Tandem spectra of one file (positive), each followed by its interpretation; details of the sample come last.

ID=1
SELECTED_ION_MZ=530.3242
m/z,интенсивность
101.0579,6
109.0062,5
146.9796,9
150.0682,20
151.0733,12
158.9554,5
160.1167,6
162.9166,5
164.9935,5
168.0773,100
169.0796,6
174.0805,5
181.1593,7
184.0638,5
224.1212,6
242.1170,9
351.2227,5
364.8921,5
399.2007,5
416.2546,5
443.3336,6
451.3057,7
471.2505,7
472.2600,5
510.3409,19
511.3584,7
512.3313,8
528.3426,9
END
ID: Tentative composition C25H50NNaO7P+. A better scan would help confirm this. RT = 6.1 min.
Annotated peaks: 471.2505 = C22H41NaO7P+ loss of C3H9N; 181.1593 = C12H21O+; 101.0579 = C5H9O2+

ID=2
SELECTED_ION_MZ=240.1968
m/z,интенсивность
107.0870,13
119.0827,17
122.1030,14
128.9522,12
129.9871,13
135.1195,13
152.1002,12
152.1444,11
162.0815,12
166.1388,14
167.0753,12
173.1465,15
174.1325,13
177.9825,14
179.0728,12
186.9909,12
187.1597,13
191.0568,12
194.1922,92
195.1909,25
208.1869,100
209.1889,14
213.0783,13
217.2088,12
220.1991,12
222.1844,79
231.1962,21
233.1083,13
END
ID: Tentative composition C14H26NO2+. Much of the strong signal is not assigned to this ion. RT = 4.1 min

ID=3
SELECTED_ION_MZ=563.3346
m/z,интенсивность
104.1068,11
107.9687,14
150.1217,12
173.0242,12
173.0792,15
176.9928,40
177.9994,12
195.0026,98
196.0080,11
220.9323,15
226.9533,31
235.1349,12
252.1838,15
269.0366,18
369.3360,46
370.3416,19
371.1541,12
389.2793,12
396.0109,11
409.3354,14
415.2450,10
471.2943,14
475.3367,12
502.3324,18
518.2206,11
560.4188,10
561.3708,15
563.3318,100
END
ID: Tentative composition C26H53NaO9P+. RT = 7.5 min.
Annotated peaks: 563.3318 = precursor; 369.3360 = C23H45O3+ loss of C3H8NaO6P; 235.1349 = C14H19O3+

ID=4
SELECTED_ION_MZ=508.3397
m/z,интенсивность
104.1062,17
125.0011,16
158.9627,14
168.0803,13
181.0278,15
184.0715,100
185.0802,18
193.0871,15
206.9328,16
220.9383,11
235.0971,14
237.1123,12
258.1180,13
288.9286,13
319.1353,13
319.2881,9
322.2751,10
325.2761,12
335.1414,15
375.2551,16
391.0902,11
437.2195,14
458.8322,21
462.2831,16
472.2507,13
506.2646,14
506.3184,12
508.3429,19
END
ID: Tentatively the lipid LPC 17:1 (C25H50NO7P, [M+H]+). RT = 6.1 min.
Annotated peaks: 508.3429 = precursor; 375.2551 = C23H35O4+ loss of C2H16NO3P; 322.2751 = C20H36NO2+ loss of C5H15O5P; 237.1123 = C13H17O4+; 235.0971 = C13H15O4+; 193.0871 = C11H13O3+; 185.0802 = C9H13O4+; 184.0715 = C5H15NO4P+; 168.0803 = C12H10N+; 125.0011 = C2H6O4P+; 104.1062 = C5H14NO+

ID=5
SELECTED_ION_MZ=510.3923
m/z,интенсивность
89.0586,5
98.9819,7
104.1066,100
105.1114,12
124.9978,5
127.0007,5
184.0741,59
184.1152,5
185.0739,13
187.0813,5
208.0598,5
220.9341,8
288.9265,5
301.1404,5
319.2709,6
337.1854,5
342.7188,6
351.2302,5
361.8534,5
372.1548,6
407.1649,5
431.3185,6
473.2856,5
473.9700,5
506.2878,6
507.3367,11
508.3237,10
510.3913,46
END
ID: Tentatively the lipid LPC O-18:0 (C26H56NO6P, [M+H]+). RT = 6.8 min.
Annotated peaks: 510.3913 = precursor; 351.2302 = C17H36O5P+ loss of C9H21NO; 124.9978 = C2H6O4P+; 104.1066 = C5H14NO+

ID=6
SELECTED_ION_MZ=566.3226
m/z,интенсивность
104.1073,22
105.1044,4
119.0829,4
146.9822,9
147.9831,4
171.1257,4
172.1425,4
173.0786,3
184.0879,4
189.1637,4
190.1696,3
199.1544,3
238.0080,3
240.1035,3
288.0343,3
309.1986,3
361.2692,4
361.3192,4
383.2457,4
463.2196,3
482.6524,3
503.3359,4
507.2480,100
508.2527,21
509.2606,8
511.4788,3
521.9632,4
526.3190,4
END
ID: Tentatively the lipid LPC 20:4 (C28H50NO7P, [M+Na]+). RT = 6.1 min.
Annotated peaks: 509.2606 = C25H43NaO7P+ loss of C3H7N; 507.2480 = C25H41NaO7P+ loss of C3H9N; 189.1637 = C14H21+; 104.1073 = C5H14NO+

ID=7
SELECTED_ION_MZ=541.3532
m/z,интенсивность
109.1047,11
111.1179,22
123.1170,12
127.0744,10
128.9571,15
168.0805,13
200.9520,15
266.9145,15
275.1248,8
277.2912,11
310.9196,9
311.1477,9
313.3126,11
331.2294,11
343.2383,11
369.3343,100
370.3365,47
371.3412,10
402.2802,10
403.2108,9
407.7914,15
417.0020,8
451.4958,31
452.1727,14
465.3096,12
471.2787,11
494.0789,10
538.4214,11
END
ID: Tentatively the lipid LPG 20:0 (C26H53O9P, [M+H]+). RT = 7.4 min.
Annotated peaks: 403.2108 = C16H36O9P+ loss of C10H18; 369.3343 = C23H45O3+ loss of C3H9O6P; 313.3126 = C20H41O2+; 277.2912 = C20H37+; 127.0744 = C7H11O2+; 123.1170 = C9H15+; 111.1179 = C8H15+

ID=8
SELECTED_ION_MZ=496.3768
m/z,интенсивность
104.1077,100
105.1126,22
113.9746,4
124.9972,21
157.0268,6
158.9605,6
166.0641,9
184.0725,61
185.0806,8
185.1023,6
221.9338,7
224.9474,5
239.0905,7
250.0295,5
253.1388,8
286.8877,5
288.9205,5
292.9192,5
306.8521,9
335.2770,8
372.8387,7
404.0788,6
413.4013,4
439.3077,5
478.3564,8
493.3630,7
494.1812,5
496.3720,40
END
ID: Tentatively the lipid LPC O-17:0 (C25H54NO6P, [M+H]+). RT = 6.6 min.
Annotated peaks: 496.3720 = precursor; 184.0725 = C5H15NO4P+; 104.1077 = C5H14NO+

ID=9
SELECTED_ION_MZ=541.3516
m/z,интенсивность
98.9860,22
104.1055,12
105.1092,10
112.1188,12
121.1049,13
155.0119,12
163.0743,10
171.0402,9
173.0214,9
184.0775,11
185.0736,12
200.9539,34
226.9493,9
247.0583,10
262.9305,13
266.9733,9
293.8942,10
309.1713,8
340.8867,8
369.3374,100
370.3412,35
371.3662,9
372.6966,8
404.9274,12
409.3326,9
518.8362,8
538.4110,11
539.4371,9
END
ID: Tentatively the lipid LPG 20:0 (C26H53O9P, [M+H]+). RT = 7.5 min.
Annotated peaks: 409.3326 = C25H45O4+ loss of CH9O5P; 369.3374 = C23H45O3+ loss of C3H9O6P; 171.0402 = C4H12O5P+; 163.0743 = C10H11O2+

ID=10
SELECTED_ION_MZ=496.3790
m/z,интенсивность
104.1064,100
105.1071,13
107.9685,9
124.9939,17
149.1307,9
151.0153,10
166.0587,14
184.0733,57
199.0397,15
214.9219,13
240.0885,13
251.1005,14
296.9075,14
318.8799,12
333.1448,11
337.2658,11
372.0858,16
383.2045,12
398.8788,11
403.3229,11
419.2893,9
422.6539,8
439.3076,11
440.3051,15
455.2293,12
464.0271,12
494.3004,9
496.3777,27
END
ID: Tentatively the lipid LPC O-17:0 (C25H54NO6P, [M+H]+). RT = 6.5 min

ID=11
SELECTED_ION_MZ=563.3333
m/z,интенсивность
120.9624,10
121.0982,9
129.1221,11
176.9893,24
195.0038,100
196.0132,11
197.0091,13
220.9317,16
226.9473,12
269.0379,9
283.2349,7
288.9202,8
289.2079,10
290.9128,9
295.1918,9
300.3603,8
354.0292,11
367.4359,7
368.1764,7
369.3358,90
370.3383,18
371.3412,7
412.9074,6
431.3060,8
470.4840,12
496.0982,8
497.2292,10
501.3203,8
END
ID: Tentatively the lipid LPG 20:0 (C26H53O9P, [M+Na]+). RT = 7.4 min.
Annotated peaks: 501.3203 = C23H50O9P+ loss of C3H3Na; 369.3358 = C23H45O3+ loss of C3H8NaO6P; 295.1918 = C17H27O4+

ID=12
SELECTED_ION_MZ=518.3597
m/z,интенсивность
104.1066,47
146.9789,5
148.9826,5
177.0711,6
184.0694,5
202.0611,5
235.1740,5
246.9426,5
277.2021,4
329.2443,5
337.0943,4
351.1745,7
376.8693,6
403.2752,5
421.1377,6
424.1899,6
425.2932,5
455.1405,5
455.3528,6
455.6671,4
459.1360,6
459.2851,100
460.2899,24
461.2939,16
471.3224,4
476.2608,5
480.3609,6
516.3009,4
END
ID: Ion C25H54NNaO6P+, likely [M+Na]+ of C25H54NO6P; structure open. RT = 6.6 min.
Annotated peaks: 471.3224 = C24H49NaO5P+ loss of CH5NO; 461.2939 = C22H47NaO6P+ loss of C3H7N; 459.2851 = C22H45NaO6P+ loss of C3H9N; 455.3528 = C23H52O6P+ loss of C2H2NNa; 104.1066 = C5H14NO+

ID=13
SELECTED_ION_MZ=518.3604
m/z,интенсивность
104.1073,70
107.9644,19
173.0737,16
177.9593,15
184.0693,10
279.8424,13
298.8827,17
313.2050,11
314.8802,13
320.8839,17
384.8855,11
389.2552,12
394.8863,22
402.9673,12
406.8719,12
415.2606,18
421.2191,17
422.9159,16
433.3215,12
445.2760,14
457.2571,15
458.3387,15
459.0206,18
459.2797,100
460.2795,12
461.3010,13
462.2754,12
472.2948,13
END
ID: The ion is C25H54NNaO6P+. Another ion of the same compound would help confirm this. RT = 6.6 min

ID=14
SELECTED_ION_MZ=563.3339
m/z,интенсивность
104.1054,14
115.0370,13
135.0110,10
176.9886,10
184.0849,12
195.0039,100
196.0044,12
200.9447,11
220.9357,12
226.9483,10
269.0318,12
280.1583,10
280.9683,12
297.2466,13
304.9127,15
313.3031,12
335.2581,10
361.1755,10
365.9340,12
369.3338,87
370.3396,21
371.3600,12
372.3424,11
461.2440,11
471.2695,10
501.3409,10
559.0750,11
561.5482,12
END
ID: Tentative composition C26H53NaO9P+. RT = 7.4 min.
Annotated peaks: 471.2695 = C21H44O9P+ loss of C5H9Na; 369.3338 = C23H45O3+ loss of C3H8NaO6P; 361.1755 = C15H31NaO6P+; 335.2581 = C19H36NaO3+

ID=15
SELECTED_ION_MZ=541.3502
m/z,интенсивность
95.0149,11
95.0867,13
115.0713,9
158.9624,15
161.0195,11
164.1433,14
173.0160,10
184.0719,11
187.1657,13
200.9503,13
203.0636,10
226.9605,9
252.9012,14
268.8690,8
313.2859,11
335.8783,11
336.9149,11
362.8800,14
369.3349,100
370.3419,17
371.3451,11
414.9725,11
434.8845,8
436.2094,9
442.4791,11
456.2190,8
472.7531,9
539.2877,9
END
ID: Tentatively the lipid LPG 20:0 (C26H53O9P, [M+H]+). RT = 7.4 min.
Annotated peaks: 369.3349 = C23H45O3+ loss of C3H9O6P; 313.2859 = C23H37+; 161.0195 = C2H10O6P+; 95.0867 = C7H11+

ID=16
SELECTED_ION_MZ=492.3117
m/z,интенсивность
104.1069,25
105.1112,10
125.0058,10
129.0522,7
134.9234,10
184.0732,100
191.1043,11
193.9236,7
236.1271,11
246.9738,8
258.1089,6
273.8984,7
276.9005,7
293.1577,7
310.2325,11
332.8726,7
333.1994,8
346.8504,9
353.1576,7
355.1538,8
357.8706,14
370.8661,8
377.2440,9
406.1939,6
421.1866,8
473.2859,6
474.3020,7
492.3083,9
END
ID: Tentatively the lipid LPC 16:2 (C24H46NO7P, [M+H]+). RT = 5.6 min.
Annotated peaks: 492.3083 = precursor; 474.3020 = C24H45NO6P+ loss of H2O; 406.1939 = C18H33NO7P+ loss of C6H14; 377.2440 = C19H38O5P+ loss of C5H9NO2; 236.1271 = C13H18NO3+; 191.1043 = C12H15O2+; 104.1069 = C5H14NO+

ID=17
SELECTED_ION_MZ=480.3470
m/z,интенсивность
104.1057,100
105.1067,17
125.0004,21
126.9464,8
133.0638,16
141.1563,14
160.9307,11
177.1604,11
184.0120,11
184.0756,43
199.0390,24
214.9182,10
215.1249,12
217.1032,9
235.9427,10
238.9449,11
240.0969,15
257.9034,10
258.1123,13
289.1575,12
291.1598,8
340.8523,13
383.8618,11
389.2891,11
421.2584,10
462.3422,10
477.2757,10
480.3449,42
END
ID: Ion C24H51NO6P+, likely [M+H]+ of C24H50NO6P; structure open. RT = 6.2 min

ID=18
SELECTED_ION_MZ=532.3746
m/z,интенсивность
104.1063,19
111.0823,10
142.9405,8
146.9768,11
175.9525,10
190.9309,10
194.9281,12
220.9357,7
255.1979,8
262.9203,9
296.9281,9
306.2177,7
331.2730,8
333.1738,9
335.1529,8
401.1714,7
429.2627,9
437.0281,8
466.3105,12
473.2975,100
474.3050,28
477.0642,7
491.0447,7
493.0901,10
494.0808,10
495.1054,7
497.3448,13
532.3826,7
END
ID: Tentative composition C26H56NNaO6P+. RT = 6.8 min.
Annotated peaks: 473.2975 = C23H47NaO6P+ loss of C3H9N; 306.2177 = C15H33NO3P+; 104.1063 = C5H14NO+

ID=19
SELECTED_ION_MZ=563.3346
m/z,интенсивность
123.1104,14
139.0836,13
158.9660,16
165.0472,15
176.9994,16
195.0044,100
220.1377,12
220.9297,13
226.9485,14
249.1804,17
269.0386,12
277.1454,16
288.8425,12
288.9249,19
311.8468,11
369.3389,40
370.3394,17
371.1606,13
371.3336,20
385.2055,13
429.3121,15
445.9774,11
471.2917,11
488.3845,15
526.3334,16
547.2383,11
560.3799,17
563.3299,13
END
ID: Tentative composition C26H53NaO9P+. A better scan would help confirm this. RT = 7.4 min

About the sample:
Study organism: Scleractinia
Acquired on: maXis
Study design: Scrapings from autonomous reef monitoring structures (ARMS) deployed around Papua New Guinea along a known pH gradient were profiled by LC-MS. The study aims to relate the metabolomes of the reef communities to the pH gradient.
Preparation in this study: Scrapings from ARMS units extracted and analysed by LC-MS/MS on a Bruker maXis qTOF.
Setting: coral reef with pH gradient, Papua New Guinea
Method: maXis qTOF LC-MS
Material: ARMS unit scrapings
Data set: Papua New Guinea pH gradient ARMS
